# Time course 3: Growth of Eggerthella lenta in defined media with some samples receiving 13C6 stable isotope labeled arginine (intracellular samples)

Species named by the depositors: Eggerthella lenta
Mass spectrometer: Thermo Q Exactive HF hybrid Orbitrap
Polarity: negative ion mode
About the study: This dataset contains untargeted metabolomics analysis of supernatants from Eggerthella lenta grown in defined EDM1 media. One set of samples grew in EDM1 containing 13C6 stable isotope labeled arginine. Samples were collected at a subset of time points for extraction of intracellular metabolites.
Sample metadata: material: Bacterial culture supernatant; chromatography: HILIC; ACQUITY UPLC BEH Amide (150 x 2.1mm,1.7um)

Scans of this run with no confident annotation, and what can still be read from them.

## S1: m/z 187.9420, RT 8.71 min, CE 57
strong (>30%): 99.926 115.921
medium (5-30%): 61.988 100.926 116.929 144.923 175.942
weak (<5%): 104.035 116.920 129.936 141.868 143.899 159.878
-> Likely inorganic or metal-containing ion.

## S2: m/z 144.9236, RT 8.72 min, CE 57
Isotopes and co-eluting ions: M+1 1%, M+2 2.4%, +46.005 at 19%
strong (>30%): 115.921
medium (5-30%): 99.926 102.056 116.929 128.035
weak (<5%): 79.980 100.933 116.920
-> Likely metal adduct ion.

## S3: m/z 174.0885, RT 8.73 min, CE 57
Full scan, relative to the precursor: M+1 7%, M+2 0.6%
strong (>30%): 131.083 [C5H11N2O2- loss of HNCO]
-> [M-H]- of C6H13N3O3, probably Citrulline, NC(=O)NCCCC(N)C(=O)O. Class: Carboxylic acids and derivatives.
Possible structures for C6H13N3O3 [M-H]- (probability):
  Citrulline, NC(=O)NCCCC(N)C(=O)O, p=0.75
  none of these, p=0.25

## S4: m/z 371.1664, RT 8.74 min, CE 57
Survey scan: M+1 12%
strong (>30%): 131.083 [C5H11N2O2-] 174.088 [C6H12N3O3-]
medium (5-30%): 328.162
weak (<5%): 371.167 [C12H24N6NaO6- precursor]
-> Ion formula probably C12H24N6NaO6-. This ion alone may not settle the call.

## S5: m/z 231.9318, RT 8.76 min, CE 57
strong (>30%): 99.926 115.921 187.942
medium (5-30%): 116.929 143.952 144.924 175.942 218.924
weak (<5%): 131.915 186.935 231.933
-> Likely inorganic or metal-containing ion.

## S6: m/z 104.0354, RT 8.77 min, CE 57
strong (>30%): 72.009 [C2H2NO2- loss of CH4O] 74.025 [C2H4NO2- loss of CH2O] 104.035 [C3H6NO3- precursor]
medium (5-30%): 88.071
-> [M-H]- of C3H7NO3; a weak lead is SERINE, NC(CO)C(=O)O or something close to it. Class: Carboxylic acids and derivatives.
Possible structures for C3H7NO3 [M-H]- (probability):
  SERINE, NC(CO)C(=O)O, p=0.48
  2,3-dihydroxypropanamide, NC(=O)C(O)CO, p=0.11
  none of these, p=0.41

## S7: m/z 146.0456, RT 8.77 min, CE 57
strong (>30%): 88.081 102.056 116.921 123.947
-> Ion formula probably C5H8NO4-. This scan alone may not settle the call. Much of the strong signal is not assigned to this ion.

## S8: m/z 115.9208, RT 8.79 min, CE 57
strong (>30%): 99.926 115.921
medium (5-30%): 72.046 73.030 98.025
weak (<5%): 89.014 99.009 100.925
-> No confident formula. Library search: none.

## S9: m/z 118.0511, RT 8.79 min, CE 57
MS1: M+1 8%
strong (>30%): 72.009 [C2H2NO2- loss of C2H6O] 74.025 [C2H4NO2- glycinate] 100.926
medium (5-30%): 73.029 [C3H5O2- loss of CH3NO] 101.924 118.051 [C4H8NO3- precursor]
-> [M-H]- of C4H9NO3, probably threonine, CC(O)C(N)C(=O)O.
Possible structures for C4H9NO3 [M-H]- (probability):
  threonine, CC(O)C(N)C(=O)O, p=0.90
  2,3-dihydroxybutanamide, CC(O)C(O)C(N)=O, p=0.04
  none of these, p=0.06

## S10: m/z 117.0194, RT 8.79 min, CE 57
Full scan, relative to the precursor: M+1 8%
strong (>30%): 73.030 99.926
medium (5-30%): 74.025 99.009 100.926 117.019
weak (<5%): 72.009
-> [M-H]- of C4H6O4, probably Succinic acid, O=C(O)CCC(=O)O.

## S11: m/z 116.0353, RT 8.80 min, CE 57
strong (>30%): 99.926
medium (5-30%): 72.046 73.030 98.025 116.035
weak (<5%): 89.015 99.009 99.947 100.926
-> Ion formula C4H6NO3-; adduct and structure open. The spectrum may be mixed.

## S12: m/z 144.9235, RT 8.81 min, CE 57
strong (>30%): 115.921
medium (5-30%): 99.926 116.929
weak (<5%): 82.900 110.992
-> Likely inorganic or metal-containing ion.

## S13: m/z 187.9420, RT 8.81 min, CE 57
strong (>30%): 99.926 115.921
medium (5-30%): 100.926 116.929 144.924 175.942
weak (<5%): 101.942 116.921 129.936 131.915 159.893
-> Likely inorganic or metal-containing ion.

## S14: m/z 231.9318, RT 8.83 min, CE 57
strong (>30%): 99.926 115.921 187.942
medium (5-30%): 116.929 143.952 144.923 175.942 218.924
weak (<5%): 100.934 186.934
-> Likely inorganic or metal-containing ion.

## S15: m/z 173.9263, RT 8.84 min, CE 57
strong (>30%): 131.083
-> Likely metal adduct ion. This scan alone may not settle the call. The spectrum may be mixed.

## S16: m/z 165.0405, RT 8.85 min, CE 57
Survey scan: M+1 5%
strong (>30%): 75.009 [C2H3O3- loss of C3H6O3] 165.040 [C5H9O6- precursor]
medium (5-30%): 59.014 [C2H3O2- acetate or sugar cross-ring ion] 72.993 [C2HO3- loss of C3H8O3] 129.019 [C5H5O4- loss of 2 H2O] 147.029 [C5H7O5- loss of H2O] 148.048
weak (<5%): 87.009 [C3H3O3- loss of C2H6O3] 119.050 147.044
-> [M-H]- of C5H10O6, probably Xylonic acid, O=C(O)C(O)C(O)C(O)CO. Class: Organooxygen compounds.
Possible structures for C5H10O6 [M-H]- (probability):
  Xylonic acid, O=C(O)C(O)C(O)C(O)CO, p=0.77
  none of these, p=0.23

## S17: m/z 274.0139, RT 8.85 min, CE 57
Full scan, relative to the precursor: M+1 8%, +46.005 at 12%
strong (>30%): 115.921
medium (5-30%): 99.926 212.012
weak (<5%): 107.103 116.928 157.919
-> Likely inorganic or metal-containing ion.

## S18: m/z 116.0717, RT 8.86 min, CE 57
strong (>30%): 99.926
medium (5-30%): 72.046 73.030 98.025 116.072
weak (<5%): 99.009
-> Ion C5H10NO2-, likely [M-H]- of C5H11NO2; structure open. Much of the strong signal is not assigned to this ion. The spectrum may be mixed.

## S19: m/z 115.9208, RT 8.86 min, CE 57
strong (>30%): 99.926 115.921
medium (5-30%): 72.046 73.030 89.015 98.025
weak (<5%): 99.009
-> No confident formula. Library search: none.
